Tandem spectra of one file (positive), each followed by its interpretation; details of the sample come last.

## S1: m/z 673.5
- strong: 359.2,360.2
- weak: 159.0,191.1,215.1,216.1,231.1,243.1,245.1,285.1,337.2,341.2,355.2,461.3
Ion formula probably C36H65O11+. This ion alone may not settle the call. Retention 366 s.

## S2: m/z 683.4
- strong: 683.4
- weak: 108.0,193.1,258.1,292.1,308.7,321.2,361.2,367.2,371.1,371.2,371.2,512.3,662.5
Ion formula probably C35H64NaO11+. This ion alone may not settle the call. (p = 0.53). Retention 371 s.

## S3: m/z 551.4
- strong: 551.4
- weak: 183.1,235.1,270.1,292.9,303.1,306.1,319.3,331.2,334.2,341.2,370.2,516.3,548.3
Ion formula probably C29H52NaO8+. This ion alone may not settle the call. Retention 375 s.

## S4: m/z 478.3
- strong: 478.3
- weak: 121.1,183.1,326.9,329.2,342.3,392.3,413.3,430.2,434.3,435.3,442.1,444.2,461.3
Ion formula probably C33H40N3+. Retention 381 s.

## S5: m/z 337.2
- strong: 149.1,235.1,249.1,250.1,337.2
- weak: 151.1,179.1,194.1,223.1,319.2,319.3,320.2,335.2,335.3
Ion formula probably C18H34NaO4+. This scan alone may not settle the call. Retention 436 s.

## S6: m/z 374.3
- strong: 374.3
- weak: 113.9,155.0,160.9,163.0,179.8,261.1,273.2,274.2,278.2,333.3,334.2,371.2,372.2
Ion formula probably C22H41NNaO2+. This ion alone may not settle the call. Retention 449 s.

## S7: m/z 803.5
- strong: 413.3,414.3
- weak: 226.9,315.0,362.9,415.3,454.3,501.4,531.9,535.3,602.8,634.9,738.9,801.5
Ion formula probably C48H76NaO8+. This scan alone may not settle the call. (p = 0.74). Retention 593 s.

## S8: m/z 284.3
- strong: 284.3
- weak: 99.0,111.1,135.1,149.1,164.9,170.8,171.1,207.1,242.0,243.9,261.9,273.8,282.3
Ion formula probably C18H38NO+. Retention 603 s.

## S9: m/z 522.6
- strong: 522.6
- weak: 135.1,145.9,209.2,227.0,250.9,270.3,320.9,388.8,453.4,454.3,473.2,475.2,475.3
Ion formula probably C36H76N+. This scan alone may not settle the call. Retention 603 s.

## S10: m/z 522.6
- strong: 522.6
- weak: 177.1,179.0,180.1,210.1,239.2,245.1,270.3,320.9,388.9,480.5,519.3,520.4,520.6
Ion formula probably C36H76N+. This scan alone may not settle the call. Retention 636 s.

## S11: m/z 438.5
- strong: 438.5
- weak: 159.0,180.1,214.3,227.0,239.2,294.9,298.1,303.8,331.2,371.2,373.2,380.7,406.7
Ion formula probably C30H64N+. This scan alone may not settle the call. Retention 639 s.

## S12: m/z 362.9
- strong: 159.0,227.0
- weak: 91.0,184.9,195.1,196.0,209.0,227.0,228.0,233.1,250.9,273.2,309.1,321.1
Reads as inorganic or metal-containing ion. (p = 0.80). Retention 643 s.

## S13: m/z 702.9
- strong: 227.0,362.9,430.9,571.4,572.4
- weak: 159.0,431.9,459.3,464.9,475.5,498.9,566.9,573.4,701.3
Probably not a sample metabolite as such: salt cluster ion, C10H6O16F6Na9+. This scan alone may not settle the call. (p = 0.81). Retention 644 s.

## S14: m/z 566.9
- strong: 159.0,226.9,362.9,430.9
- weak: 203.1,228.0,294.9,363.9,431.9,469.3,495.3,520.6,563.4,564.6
Reads as inorganic or metal-containing ion. (p = 0.80). Retention 670 s.

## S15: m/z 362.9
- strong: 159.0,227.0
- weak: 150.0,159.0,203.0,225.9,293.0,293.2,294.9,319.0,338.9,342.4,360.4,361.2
Reads as inorganic or metal-containing ion. (p = 0.80). Retention 675 s.

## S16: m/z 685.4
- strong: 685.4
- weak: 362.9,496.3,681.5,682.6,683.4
Ion formula probably C42H63NaO4P+. This ion alone may not settle the call. Retention 698 s.

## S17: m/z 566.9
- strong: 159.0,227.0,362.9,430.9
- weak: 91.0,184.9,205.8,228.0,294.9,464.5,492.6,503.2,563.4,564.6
Reads as inorganic or metal-containing ion. (p = 0.80). Retention 702 s.

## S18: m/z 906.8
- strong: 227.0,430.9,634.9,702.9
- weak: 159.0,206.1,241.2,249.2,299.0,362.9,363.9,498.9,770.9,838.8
Probably not a sample metabolite as such: salt cluster ion, C13H13O26Na14+. (p = 0.50). Retention 702 s.

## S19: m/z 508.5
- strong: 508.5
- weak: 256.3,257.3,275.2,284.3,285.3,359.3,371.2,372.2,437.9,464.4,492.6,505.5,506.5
Ion formula probably C34H70NO+. This scan alone may not settle the call. Retention 703 s.

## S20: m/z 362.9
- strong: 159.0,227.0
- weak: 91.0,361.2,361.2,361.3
Reads as inorganic or metal-containing ion. (p = 0.80). Retention 706 s.

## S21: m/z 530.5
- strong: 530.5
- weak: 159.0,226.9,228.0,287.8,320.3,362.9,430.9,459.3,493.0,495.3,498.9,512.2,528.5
Ion formula probably C34H69NNaO+. This ion alone may not settle the call. Retention 711 s.

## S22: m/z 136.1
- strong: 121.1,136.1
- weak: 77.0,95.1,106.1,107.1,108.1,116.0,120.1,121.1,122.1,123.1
Composition C9H14N+; not identified further. Retention 713 s.

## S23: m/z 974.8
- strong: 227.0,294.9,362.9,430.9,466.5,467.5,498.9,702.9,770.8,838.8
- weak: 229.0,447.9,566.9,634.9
Probably not a sample metabolite as such: salt cluster ion, C14H14O28Na15+. This scan alone may not settle the call. (p = 0.63). Retention 715 s.

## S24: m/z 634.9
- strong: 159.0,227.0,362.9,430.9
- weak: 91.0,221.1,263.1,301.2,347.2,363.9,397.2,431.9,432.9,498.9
Reads as inorganic or metal-containing ion. This scan alone may not settle the call. (p = 0.71). Retention 719 s.

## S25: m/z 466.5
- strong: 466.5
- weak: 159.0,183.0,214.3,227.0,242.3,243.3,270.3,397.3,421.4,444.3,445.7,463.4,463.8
Ion formula probably C32H68N+. This scan alone may not settle the call. Retention 725 s.

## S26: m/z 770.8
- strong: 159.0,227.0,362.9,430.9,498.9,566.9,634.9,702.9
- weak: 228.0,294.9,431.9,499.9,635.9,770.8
Probably not a sample metabolite as such: salt cluster ion, C11H7O18F6Na10+. (p = 0.90). Retention 728 s.

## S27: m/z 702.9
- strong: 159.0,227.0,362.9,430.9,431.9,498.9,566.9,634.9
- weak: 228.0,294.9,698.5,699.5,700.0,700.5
Probably not a sample metabolite as such: salt cluster ion, C10H6O16F6Na9+. (p = 0.91). Retention 729 s.

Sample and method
Sample origin: Cyanobacteria
MS platform: maXis
Preparation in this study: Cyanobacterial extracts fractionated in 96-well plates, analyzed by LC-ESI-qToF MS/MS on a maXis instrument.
Method: LC-ESI-qToF MS/MS, maXis
Dataset: Cyanobacteria
Repository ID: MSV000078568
